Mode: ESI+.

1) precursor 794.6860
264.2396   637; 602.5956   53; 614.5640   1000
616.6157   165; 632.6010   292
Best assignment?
C48H92NO7+; most likely C48H93NO8 as [M+H-H2O]+. No structure assigned. Likely class: Sphingolipids. A better scan would help confirm this. Confidence 0.92. Retention time: 24.4 min.
Annotated peaks: m/z 614.5640 C41H74O3+•

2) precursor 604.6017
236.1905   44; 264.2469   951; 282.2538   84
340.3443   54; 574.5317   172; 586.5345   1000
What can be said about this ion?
Composition C40H78NO2+; not identified further. A better scan would help confirm this. Much of the strong signal is not assigned to this ion. Retention time: 24.4 min.

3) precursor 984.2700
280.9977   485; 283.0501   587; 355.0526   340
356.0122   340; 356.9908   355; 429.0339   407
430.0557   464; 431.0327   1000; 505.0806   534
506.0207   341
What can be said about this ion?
Likely siloxane background ion. A better scan would help confirm this. Confidence 0.90. Retention time: 24.5 min.

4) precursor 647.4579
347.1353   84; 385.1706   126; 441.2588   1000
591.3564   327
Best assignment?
Tentative composition C42H64O3P+. A better scan would help confirm this. Retention time: 24.6 min.

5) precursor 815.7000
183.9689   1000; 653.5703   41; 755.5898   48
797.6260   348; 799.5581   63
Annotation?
Tentative composition C47H96N2O6P+. A better scan would help confirm this. Much of the strong signal is not assigned to this ion. Retention time: 24.6 min.

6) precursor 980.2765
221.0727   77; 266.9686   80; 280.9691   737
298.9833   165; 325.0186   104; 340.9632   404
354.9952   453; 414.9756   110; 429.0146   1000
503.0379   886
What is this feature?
Likely siloxane background ion. A better scan would help confirm this. Confidence 0.93. Retention time: 24.7 min.

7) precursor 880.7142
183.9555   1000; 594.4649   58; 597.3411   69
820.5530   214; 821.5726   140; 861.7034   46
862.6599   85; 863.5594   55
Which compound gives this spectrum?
Tentative composition C52H99NO7P+. A better scan would help confirm this. Confidence 0.81. Retention time: 24.8 min.
Annotated peaks: m/z 594.4649 C35H65NO4P+

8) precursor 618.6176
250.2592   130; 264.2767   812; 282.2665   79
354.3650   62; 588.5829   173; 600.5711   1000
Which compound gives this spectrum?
Likely inorganic or metal-containing ion. Confidence 0.80. Retention time: 24.8 min.

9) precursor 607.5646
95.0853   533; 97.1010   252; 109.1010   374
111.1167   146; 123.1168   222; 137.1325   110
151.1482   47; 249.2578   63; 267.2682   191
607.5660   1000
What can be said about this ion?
Composition C39H75O4+; not identified further. Likely class: Glycerolipids. Confidence 1.00. Retention time: 25.0 min.
Annotated peaks: m/z 607.5660 C39H75O4+ precursor; m/z 267.2682 C18H35O+; m/z 249.2578 C18H33+; m/z 151.1482 C11H19+; m/z 137.1325 C10H17+; m/z 123.1168 C9H15+; m/z 111.1167 C8H15+; m/z 109.1010 C8H13+; m/z 97.1010 C7H13+; m/z 95.0853 C7H11+

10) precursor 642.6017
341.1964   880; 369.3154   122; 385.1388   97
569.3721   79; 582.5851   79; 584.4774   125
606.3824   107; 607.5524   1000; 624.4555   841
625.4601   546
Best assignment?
Tentative composition C39H80NO5+. Retention time: 25.0 min.

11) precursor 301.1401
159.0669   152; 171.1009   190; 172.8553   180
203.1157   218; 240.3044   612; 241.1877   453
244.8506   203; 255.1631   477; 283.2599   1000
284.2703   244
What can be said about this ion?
Composition C16H22NaO4+; not identified further. Another ion of the same compound would help confirm this. Retention time: 25.1 min.

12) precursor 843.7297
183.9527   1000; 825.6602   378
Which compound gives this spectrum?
Tentative composition C49H100N2O6P+. A better scan would help confirm this. Much of the strong signal is not assigned to this ion. Retention time: 25.1 min.

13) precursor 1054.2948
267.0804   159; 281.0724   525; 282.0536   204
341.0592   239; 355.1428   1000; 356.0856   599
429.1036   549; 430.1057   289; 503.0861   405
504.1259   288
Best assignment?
Likely siloxane background ion. A better scan would help confirm this. Confidence 0.93. Retention time: 25.1 min.

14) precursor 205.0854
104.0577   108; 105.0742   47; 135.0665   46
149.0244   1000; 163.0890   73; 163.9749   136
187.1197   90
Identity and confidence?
Tentative composition C12H13O3+. A better scan would help confirm this. Retention time: 25.3 min.

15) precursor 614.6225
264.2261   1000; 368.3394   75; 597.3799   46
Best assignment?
Composition C42H80NO+; not identified further. A better scan would help confirm this. Much of the strong signal is not assigned to this ion. Retention time: 25.3 min.

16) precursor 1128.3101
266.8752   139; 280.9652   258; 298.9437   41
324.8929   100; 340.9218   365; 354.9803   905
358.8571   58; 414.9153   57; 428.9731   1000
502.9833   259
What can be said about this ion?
Likely siloxane background ion. A better scan would help confirm this. Confidence 0.93. Retention time: 25.4 min.

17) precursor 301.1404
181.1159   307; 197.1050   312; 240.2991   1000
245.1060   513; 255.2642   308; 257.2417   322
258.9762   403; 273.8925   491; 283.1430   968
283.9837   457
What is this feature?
Tentative composition C16H22NaO4+. A better scan would help confirm this. Much of the strong signal is not assigned to this ion. Retention time: 25.5 min.

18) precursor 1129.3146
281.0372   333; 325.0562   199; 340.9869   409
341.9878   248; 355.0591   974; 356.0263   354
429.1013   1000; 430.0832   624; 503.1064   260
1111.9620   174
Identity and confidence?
Likely siloxane background ion. A better scan would help confirm this. Confidence 0.93. Retention time: 25.5 min.

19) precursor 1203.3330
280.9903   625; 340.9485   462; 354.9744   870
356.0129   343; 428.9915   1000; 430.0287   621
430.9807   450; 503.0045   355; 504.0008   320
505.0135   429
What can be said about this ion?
Likely siloxane background ion. A better scan would help confirm this. Confidence 0.93. Retention time: 25.7 min.

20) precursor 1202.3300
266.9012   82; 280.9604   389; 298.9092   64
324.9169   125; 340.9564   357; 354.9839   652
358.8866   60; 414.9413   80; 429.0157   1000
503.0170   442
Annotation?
Likely siloxane background ion. A better scan would help confirm this. Confidence 0.93. Retention time: 25.7 min.

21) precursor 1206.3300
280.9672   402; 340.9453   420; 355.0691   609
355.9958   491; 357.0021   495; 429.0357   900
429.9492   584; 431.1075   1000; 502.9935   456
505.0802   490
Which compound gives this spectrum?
Likely siloxane background ion. A better scan would help confirm this. Confidence 0.93. Retention time: 25.7 min.

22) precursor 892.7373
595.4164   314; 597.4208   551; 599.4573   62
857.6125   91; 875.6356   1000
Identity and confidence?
Composition C57H98NO6+; not identified further. A better scan would help confirm this. Much of the strong signal is not assigned to this ion. Retention time: 25.9 min.

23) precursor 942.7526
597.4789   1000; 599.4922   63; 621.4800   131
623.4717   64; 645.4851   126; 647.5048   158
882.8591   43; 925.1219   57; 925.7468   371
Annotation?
Composition C61H100NO6+; not identified further. Retention time: 26.0 min.

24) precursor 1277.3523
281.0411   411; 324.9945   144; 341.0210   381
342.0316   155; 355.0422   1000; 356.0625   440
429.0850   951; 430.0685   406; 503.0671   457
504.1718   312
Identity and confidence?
Likely siloxane background ion. A better scan would help confirm this. Confidence 0.93. Retention time: 26.0 min.

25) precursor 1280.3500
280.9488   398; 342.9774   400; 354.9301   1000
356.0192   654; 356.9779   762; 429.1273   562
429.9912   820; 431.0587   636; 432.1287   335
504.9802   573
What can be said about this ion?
Likely siloxane background ion. A better scan would help confirm this. Confidence 0.93. Retention time: 26.1 min.

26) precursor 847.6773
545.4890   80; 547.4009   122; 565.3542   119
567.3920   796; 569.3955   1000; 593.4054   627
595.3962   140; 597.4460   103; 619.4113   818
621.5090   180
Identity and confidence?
Composition C53H92NaO6+; not identified further. A better scan would help confirm this. Much of the strong signal is not assigned to this ion. Retention time: 26.2 min.

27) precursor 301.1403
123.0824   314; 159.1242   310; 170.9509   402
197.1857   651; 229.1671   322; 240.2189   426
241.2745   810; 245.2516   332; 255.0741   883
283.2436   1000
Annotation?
Tentative composition C16H22NaO4+. A better scan would help confirm this. Retention time: 26.3 min.

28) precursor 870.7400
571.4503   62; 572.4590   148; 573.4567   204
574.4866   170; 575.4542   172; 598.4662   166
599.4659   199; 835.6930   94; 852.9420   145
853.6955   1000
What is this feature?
Tentative composition C55H98NO6+. The selected precursor is its M+2 isotope peak. Retention time: 26.3 min.

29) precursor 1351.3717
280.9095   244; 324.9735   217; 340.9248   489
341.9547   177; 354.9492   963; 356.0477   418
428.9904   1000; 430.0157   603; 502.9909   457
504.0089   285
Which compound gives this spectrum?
Likely siloxane background ion. A better scan would help confirm this. Confidence 0.93. Retention time: 26.3 min.

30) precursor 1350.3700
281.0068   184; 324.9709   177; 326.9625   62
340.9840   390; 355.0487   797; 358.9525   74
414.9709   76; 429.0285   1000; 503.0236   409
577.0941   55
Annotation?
Likely siloxane background ion. A better scan would help confirm this. Confidence 0.93. Retention time: 26.3 min.

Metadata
Sample origin: Homo sapiens
Mass spectrometer: LTQ Velos ETD
Sample: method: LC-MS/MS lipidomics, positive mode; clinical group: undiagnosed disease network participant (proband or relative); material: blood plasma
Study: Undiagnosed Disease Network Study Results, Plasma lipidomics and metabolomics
